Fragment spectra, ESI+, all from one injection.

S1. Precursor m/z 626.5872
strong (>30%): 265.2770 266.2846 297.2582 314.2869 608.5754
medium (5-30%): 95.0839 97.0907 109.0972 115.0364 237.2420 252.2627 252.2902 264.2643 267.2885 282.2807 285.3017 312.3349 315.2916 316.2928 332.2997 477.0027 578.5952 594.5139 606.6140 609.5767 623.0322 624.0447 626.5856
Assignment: Tentative composition C42H76NO2+. RT = 471 s

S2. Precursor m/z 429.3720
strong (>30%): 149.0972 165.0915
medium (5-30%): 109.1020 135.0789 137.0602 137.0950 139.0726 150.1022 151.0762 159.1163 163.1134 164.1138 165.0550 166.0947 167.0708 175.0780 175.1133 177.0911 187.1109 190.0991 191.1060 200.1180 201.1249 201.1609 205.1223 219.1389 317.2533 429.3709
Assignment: Tentative composition C29H49O2+. Estimated probability 0.58. RT = 460 s.
Annotated peaks: 109.1020 C8H13+ | 137.0602 C8H9O2+ | 151.0762 C9H11O2+ | 159.1163 C12H15+ | 165.0915 C10H13O2+ | 177.0911 C11H13O2+ | 187.1109 C13H15O+ | 191.1060 C12H15O2+ | 205.1223 C13H17O2+ | 219.1389 C14H19O2+ | 429.3709 C29H49O2+ precursor
Structure candidates, most likely first: Cc1c(C)c2c(c(C)c1O)C=CC(C)(CCCC(C)CCCC(C)CCCC(C)C)O2 as [M+H]+ (30%) | Tocopherylquinone, CC1=C(C)C(=O)C(CCC(C)(O)CCCC(C)CCCC(C)CCCC(C)C)=C(C)C1=O as [M+H-H2O]+ (7%) | something else (63%)

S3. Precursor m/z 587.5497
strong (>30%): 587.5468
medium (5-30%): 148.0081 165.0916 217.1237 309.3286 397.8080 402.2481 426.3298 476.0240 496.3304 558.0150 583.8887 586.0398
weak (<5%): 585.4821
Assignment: Tentative composition C36H72N2NaO2+. Another ion of the same compound would help confirm this. RT = 439 s

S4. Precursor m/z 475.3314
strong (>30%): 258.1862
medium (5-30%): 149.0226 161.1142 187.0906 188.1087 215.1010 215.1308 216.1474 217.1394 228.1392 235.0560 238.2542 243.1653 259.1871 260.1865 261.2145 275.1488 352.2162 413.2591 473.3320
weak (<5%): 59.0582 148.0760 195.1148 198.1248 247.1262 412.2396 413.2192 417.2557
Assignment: Tentative composition C31H43N2O2+. A better scan would help confirm this. Estimated probability 0.73. RT = 407 s.
Annotated peaks: 148.0760 C9H10NO+ | 228.1392 C15H18NO+ | 238.2542 C16H32N+ | 258.1862 C17H24NO+ | 413.2591 C28H33N2O+ (loss of C3H10O) | 417.2557 C27H33N2O2+ (loss of C4H10)

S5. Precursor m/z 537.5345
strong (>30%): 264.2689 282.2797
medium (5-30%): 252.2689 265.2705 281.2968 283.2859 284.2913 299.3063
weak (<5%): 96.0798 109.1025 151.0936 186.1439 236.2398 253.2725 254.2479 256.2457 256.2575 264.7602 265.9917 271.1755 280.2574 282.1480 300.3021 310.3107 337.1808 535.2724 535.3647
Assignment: Tentative composition C34H69N2O2+. Estimated probability 0.63. RT = 447 s.
Annotated peaks: 252.2689 C17H34N+ | 264.2689 C18H34N+ | 282.2797 C18H36NO+ | 299.3063 C18H39N2O+
Structure candidates for C34H68N2O2 [M+H]+, most likely first: N-[2-(hexadecanoylamino)ethyl]hexadecanamide, CCCCCCCCCCCCCCCC(=O)NCCNC(=O)CCCCCCCCCCCCCCC (33%) | N-(2-aminoethyl)-N-hexadecanoylhexadecanamide, CCCCCCCCCCCCCCCC(=O)N(CCN)C(=O)CCCCCCCCCCCCCCC (4%) | something else (63%)

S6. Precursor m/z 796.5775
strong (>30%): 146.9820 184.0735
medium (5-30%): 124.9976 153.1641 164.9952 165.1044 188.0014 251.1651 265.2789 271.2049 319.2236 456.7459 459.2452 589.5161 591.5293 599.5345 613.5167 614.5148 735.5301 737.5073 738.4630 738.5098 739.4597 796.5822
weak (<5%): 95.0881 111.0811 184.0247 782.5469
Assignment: Neutral losses: C3H9N to 737.5073. By mass alone: 153.1641 C11H21+. RT = 409 s

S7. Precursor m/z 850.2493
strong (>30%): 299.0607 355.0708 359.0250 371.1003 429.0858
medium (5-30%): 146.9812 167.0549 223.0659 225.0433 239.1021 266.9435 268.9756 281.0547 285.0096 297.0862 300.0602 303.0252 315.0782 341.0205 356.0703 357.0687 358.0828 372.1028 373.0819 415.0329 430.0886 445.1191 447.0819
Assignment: Reads as siloxane background ion. Estimated probability 0.95. RT = 475 s

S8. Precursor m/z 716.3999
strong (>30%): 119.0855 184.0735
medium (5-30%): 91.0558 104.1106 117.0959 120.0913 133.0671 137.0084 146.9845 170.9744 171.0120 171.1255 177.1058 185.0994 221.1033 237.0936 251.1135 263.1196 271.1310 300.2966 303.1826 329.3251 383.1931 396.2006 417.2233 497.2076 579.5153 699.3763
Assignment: Neutral losses: NH3 to 699.3763. By mass alone: 119.0855 C9H11+. RT = 407 s

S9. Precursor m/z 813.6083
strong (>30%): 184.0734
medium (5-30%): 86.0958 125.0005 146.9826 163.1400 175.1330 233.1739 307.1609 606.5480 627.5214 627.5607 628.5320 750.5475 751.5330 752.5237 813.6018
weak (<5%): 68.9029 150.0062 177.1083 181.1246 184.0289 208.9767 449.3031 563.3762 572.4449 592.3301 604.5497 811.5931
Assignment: Ion C45H86N2O8P+, likely [M+NH4]+ of C45H82NO8P; structure open. Likely class: Glycerophospholipids. Estimated probability 0.76. RT = 434 s.
Annotated peaks: 86.0958 C5H12N+ | 125.0005 C2H6O4P+ | 175.1330 C9H19O3+ | 184.0734 C5H15NO4P+ | 233.1739 C12H25O4+ | 606.5480 C38H72NO4+ | 628.5320 C40H70NO4+

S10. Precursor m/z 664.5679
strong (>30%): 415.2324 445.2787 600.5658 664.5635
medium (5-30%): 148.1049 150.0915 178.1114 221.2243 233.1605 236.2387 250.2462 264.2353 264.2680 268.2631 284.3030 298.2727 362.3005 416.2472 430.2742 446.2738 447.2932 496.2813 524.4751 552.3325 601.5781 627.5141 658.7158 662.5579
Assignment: By mass alone: 150.0915 C9H12NO+. RT = 421 s

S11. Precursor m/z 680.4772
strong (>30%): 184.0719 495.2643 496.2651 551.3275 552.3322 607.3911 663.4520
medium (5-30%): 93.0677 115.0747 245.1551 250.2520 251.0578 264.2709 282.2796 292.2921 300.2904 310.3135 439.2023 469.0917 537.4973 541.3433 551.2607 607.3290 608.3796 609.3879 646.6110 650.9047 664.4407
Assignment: Tentative composition C42H67NO4P+. Likely class: Organic phosphoric acids and derivatives. A better scan would help confirm this. Estimated probability 0.84. RT = 410 s.
Annotated peaks: 250.2520 C17H32N+ | 282.2796 C18H36NO+ | 439.2023 C26H32O4P+ | 495.2643 C30H40O4P+ | 541.3433 C33H50O4P+ | 551.3275 C34H48O4P+ | 607.3911 C38H56O4P+ (loss of C4H11N) | 663.4520 C42H64O4P+ (loss of NH3)

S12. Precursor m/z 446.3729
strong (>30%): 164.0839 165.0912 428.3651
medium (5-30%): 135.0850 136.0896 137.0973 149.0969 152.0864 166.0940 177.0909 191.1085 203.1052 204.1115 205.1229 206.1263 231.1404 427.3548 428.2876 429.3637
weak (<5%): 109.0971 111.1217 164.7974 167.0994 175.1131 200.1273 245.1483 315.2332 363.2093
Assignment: Tentative composition C29H49O3+. The selected precursor is its M+1 isotope peak. Estimated probability 0.66. RT = 396 s

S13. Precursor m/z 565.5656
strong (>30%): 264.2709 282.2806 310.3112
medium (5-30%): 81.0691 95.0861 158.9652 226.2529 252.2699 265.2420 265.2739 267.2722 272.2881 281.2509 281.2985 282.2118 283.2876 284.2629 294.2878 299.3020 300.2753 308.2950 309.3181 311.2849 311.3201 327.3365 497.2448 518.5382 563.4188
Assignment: Tentative composition C36H73N2O2+. Estimated probability 0.78. RT = 439 s.
Annotated peaks: 81.0691 C6H9+ | 95.0861 C7H11+ | 226.2529 C15H32N+ | 252.2699 C17H34N+ | 282.2806 C18H36NO+ | 308.2950 C20H38NO+ | 310.3112 C20H40NO+ | 327.3365 C20H43N2O+
Structure candidates for C36H72N2O2 [M+H]+, most likely first: N-[2-(hexadecanoylamino)ethyl]octadecanamide, CCCCCCCCCCCCCCCCCC(=O)NCCNC(=O)CCCCCCCCCCCCCCC (23%) | N-[4-(hexadecanoylamino)butyl]hexadecanamide, CCCCCCCCCCCCCCCC(=O)NCCCCNC(=O)CCCCCCCCCCCCCCC (16%) | something else (61%)

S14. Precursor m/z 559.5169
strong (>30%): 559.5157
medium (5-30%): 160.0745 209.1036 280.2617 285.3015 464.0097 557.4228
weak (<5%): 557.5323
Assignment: Composition C34H68N2NaO2+; not identified further. Another ion of the same compound would help confirm this. RT = 445 s

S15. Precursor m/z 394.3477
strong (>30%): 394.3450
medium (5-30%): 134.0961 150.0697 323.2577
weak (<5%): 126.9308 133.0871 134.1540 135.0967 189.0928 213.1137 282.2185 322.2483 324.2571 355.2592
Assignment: Composition C28H44N+; not identified further. A better scan would help confirm this. RT = 444 s

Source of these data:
Species: Mus musculus
Acquired on: impact
Sample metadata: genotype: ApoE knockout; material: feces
Study: ApoE-Knockout Mice Hypoxia Antibiotics
